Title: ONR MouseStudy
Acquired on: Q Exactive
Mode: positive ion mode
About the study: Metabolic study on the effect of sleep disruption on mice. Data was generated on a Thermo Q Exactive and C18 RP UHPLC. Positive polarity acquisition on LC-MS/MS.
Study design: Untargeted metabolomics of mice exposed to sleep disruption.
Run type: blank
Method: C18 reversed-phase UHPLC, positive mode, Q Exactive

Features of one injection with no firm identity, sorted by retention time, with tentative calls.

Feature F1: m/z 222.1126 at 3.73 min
- abundant: 222.113 [C12H16NO3+ precursor],90.977,178.123 [C11H16NO+ (loss of CO2)],58.066 [C3H8N+ (loss of C9H8O3)],119.049 [C8H7O+ (loss of C4H9NO2)]
- less abundant: 163.039 [C9H7O3+ (loss of C3H9N)],199.997,91.054 [C7H7+ (loss of C5H9NO3)],176.980,135.044 [C8H7O2+ (loss of C4H9NO)],179.126
- low abundance: 120.053,174.984,118.041
-> Composition C12H16NO3+; not identified further. Confidence 1.00.
Possible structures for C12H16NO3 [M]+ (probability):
- C[N+](C)(C)CC(=O)c1ccc(C(=O)O)cc1 (in silico), p=0.09
- C[N+](C)(C)C(C(=O)O)C(=O)c1ccccc1 (in silico), p=0.07
- other, p=0.84

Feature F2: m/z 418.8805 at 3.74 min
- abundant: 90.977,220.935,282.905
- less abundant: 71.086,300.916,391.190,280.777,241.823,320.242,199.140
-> Likely inorganic or metal-containing ion. Confidence 0.80.

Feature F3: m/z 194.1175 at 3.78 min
- abundant: 194.117 [C11H16NO2+ precursor],135.044 [C8H7O2+ (loss of C3H9N)]
- less abundant: 58.066 [C3H8N+ (loss of C8H8O2)]
- low abundance: 136.047,177.054,107.049,89.060,149.060,170.972,145.028,138.055,138.066,136.087,133.086
-> Tentatively (4-carboxyphenyl)methyl-trimethylazanium, C[N+](C)(C)Cc1ccc(C(=O)O)cc1 (C11H16NO2, [M]+). Confidence 0.56.
Possible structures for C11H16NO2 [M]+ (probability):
- (4-carboxyphenyl)methyl-trimethylazanium, C[N+](C)(C)Cc1ccc(C(=O)O)cc1, p=0.56
- (3-carboxyphenyl)methyl-trimethylazanium, C[N+](C)(C)Cc1cccc(C(=O)O)c1, p=0.06
- other, p=0.38

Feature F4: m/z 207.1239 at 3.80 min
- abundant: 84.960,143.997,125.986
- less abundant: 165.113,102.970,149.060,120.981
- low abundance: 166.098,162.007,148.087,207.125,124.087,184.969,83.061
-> Best ion formula, uncertain: C10H15N4O+. The call may need more than this one scan. Much of the strong signal is not assigned to this ion.

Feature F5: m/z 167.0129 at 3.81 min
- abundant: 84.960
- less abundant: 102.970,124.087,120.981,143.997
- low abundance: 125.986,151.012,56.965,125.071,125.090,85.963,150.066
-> Likely inorganic or metal-containing ion. Confidence 0.80.

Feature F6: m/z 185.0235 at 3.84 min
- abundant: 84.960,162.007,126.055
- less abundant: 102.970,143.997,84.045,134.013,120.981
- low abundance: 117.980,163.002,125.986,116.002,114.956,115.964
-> Reads as calcium adduct ion (CaC5H9N2O3+). Confidence 0.93.

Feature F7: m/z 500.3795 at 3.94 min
- abundant: 59.050 [C3H7O+],117.091 [C6H13O2+]
- less abundant: 175.133 [C9H19O3+],57.034 [C3H5O+]
- low abundance: 472.281,233.177
-> Likely PPG (8), CC(O)COC(C)COC(C)COC(C)COC(C)COC(C)COC(C)COC(C)CO (C24H50O9, [M+NH4]+). Class: Organooxygen compounds. Confidence 0.72.
Possible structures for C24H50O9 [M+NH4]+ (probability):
- PPG (8), CC(O)COC(C)COC(C)COC(C)COC(C)COC(C)COC(C)COC(C)CO, p=0.72
- CC(O)COC(C)COC(C)COC(C)COCC(C)OCC(C)OCC(C)OCC(C)O, p=0.06
- other, p=0.22

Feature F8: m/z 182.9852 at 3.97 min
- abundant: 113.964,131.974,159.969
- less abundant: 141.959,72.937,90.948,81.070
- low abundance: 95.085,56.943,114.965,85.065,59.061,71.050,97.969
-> Likely inorganic or metal-containing ion. Confidence 0.80.

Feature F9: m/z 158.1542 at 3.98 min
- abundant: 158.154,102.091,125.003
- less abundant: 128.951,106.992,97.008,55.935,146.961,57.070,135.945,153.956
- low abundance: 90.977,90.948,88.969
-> Ion C9H20NO+, likely [M+H]+ of C9H19NO; structure open.

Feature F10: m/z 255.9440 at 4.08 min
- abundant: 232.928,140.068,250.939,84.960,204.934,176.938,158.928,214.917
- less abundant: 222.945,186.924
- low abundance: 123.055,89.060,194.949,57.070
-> Likely inorganic or metal-containing ion. Confidence 0.80.

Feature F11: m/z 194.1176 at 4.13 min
- abundant: 194.118 [C11H16NO2+ precursor],135.044 [C8H7O2+ (loss of C3H9N)]
- less abundant: 58.066 [C3H8N+ (loss of C8H8O2)],136.048
- low abundance: 177.055,107.049 [C7H7O+ (loss of C4H9NO)],59.050,89.060,145.028,138.066,136.087,149.059,170.973,57.071
-> Tentatively (4-carboxyphenyl)methyl-trimethylazanium, C[N+](C)(C)Cc1ccc(C(=O)O)cc1 (C11H16NO2, [M]+). Confidence 0.57.
Possible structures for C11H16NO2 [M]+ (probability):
- (4-carboxyphenyl)methyl-trimethylazanium, C[N+](C)(C)Cc1ccc(C(=O)O)cc1, p=0.57
- (3-carboxyphenyl)methyl-trimethylazanium, C[N+](C)(C)Cc1cccc(C(=O)O)c1, p=0.06
- other, p=0.37

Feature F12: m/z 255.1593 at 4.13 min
- abundant: 195.138 [C12H19O2+ (loss of C2H4O2)],232.928
- less abundant: 109.101 [C8H13+ (loss of C6H10O4)],250.938,196.141,84.960,151.148 [C11H19+ (loss of C3H4O4)],139.076 [C8H11O2+ (loss of C6H12O2)],158.928,149.132 [C11H17+ (loss of C3H6O4)],204.934,176.939,57.070 [C4H9+ (loss of C10H14O4)],167.143 [C11H19O+ (loss of C3H4O3)]
-> Ion C14H23O4+, likely [M+H]+ of C14H22O4; structure open. Confidence 0.89.

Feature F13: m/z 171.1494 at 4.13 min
- abundant: 130.061,171.149 [C9H19N2O+ precursor],89.071 [C3H9N2O+ (loss of C6H10)],100.112 [C6H14N+ (loss of C3H5NO)],88.953,72.045 [C3H6NO+ (loss of C6H13N)],142.146,148.977
- less abundant: 130.966,83.086 [C6H11+ (loss of C3H8N2O)],106.963,113.108 [C6H13N2+ (loss of C3H6O)],107.950,125.961
-> Ion C9H19N2O+, likely [M+H]+ of C9H18N2O; structure open. Confidence 0.94.

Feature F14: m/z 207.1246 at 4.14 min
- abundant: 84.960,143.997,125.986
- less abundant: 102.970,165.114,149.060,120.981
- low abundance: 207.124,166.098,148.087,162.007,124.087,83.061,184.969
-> Best ion formula, uncertain: C10H15N4O+. The call may need more than this one scan. Much of the strong signal is not assigned to this ion.

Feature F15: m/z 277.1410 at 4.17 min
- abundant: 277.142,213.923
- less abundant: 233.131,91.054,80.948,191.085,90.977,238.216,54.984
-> Composition C14H22NaO4+; not identified further. This ion alone may not settle the call.

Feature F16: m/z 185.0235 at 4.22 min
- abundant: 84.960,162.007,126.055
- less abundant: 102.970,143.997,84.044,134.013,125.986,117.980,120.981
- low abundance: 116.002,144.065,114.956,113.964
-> Reads as calcium adduct ion (CaC5H9N2O3+). Confidence 0.68.

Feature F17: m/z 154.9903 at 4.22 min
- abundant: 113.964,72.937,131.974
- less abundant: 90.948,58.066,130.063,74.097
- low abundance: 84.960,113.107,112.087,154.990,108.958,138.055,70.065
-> Likely inorganic or metal-containing ion. Confidence 0.80.

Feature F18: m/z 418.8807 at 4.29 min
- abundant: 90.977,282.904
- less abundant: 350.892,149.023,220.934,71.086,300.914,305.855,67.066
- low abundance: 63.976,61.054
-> Likely inorganic or metal-containing ion. Confidence 0.80.

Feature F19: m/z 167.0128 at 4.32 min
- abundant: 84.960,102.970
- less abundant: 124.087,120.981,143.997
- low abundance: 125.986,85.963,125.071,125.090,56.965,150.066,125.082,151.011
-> Likely inorganic or metal-containing ion. Confidence 0.80.

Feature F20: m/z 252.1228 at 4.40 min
- abundant: 252.122 [C13H18NO4+ precursor],224.092 [C11H14NO4+ (loss of C2H4)],196.060 [C9H10NO4+ (loss of C4H8)]
- less abundant: 104.107 [C5H14NO+ (loss of C8H4O3)],80.948,225.094,69.034 [C4H5O+ (loss of C9H13NO3)]
- low abundance: 197.064,235.133,152.007,178.049,161.133,211.044,70.921
-> Likely CCOC(=O)c1cc(C(=O)OCC)c(C)nc1C (C13H17NO4, [M+H]+). Class: Pyridines and derivatives. Confidence 0.71.
Possible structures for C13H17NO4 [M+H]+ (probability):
- CCOC(=O)c1cc(C(=O)OCC)c(C)nc1C, p=0.71
- diethyl 2-ethylpyridine-3,5-dicarboxylate, CCOC(=O)c1cnc(CC)c(C(=O)OCC)c1, p=0.08
- other, p=0.21

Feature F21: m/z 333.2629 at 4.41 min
- abundant: 279.232 [C18H31O2+ (loss of 3 H2O)],81.070 [C6H9+],95.086 [C7H11+],57.070 [C4H9+],67.055 [C5H7+],109.101 [C8H13+],113.096 [C7H13O+],85.101 [C6H13+],127.111 [C8H15O+]
- less abundant: 280.235,128.953,85.065 [C5H9O+],79.054 [C6H7+],187.133 [C10H19O3+ (loss of C8H18O2)]
-> Ion C18H37O5+, likely [M+H]+ of C18H36O5; structure open. Class: Fatty Acyls. Confidence 0.95.
Possible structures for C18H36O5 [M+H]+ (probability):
- 9,11,12-trihydroxyoctadecanoic acid, CCCCCCC(O)C(O)CC(O)CCCCCCCC(=O)O, p=0.09
- 10,11,12-trihydroxyoctadecanoic acid, CCCCCCC(O)C(O)C(O)CCCCCCCCC(=O)O, p=0.06
- 9,10,12-trihydroxyoctadecanoic acid, CCCCCCC(O)CC(O)C(O)CCCCCCCC(=O)O, p=0.05
- other, p=0.80

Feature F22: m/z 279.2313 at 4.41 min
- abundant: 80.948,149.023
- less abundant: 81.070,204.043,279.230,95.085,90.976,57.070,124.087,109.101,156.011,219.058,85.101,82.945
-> Composition C18H31O2+; not identified further. A better scan would help confirm this. Much of the strong signal is not assigned to this ion.

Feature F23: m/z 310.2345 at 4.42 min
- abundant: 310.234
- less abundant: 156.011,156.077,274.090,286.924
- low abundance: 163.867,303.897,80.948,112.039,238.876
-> Composition C16H33NNaO3+; not identified further. This ion alone may not settle the call.

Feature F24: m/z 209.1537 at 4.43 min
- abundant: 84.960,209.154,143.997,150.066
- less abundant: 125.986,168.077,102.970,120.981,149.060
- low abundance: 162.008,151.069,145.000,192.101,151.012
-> Best ion formula, uncertain: C13H21O2+. This ion alone may not settle the call. Much of the strong signal is not assigned to this ion.

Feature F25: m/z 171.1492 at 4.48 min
- abundant: 130.061,171.149 [C9H19N2O+ precursor],89.071 [C3H9N2O+ (loss of C6H10)],100.112 [C6H14N+ (loss of C3H5NO)],88.953,72.045 [C3H6NO+ (loss of C6H13N)],142.146,148.977
- less abundant: 83.086 [C6H11+ (loss of C3H8N2O)],130.967,106.963,113.107 [C6H13N2+ (loss of C3H6O)],125.961
- low abundance: 55.055 [C4H7+ (loss of C5H12N2O)]
-> Ion C9H19N2O+, likely [M+H]+ of C9H18N2O; structure open. Confidence 0.81.
Possible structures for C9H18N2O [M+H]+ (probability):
- 2-amino-N-cyclohexylpropanamide, CC(N)C(=O)NC1CCCCC1, p=0.25
- 1-Cyclohexyl-3-ethylurea, CCNC(=O)NC1CCCCC1, p=0.12
- other, p=0.63

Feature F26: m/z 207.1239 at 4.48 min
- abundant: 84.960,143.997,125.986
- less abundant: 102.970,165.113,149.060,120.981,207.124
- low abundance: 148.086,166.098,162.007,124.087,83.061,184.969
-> Best ion formula, uncertain: C10H15N4O+. The call may need more than this one scan. Much of the strong signal is not assigned to this ion.

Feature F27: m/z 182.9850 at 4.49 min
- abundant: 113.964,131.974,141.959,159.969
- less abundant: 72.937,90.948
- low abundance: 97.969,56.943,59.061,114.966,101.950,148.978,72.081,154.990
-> Likely inorganic or metal-containing ion. Confidence 0.80.

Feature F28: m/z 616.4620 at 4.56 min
- abundant: 59.050 [C3H7O+],117.091 [C6H13O2+]
- less abundant: 175.133 [C9H19O3+],57.034 [C3H5O+]
- low abundance: 97.860,206.065,84.055,98.094,75.016
-> Likely PPG (10), CC(O)COC(C)COC(C)COC(C)COC(C)COC(C)COC(C)COC(C)COC(C)COC(C)CO (C30H62O11, [M+NH4]+). Class: Organooxygen compounds. Confidence 0.81.
Possible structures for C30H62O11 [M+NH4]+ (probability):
- PPG (10), CC(O)COC(C)COC(C)COC(C)COC(C)COC(C)COC(C)COC(C)COC(C)COC(C)CO, p=0.81
- CC(O)COC(C)COC(C)COC(C)COC(C)COCC(C)OCC(C)OCC(C)OCC(C)OCC(C)O, p=0.06
- other, p=0.13

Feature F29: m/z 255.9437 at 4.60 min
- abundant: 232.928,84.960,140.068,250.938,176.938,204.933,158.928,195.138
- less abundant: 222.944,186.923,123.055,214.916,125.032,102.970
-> Likely inorganic or metal-containing ion. Confidence 0.80.
